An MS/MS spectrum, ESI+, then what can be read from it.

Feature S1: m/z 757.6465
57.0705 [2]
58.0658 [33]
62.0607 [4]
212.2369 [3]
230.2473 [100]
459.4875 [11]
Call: By mass alone: 58.0658 C3H8N+. Tentative formulas, best first: C47H85N2O5+ (87% of fragment height). Elutes at 162 s.

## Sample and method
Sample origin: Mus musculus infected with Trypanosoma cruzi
MS platform: q-exactive plus
Health: chronic Chagas disease
Treatment: Trypanosoma cruzi infection
Material: left ventricle, outer wall
Study: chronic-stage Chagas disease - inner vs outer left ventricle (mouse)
Keywords: Chagas disease, chronic-stage, mouse model, chemical cartography, left ventricle, spatial mapping
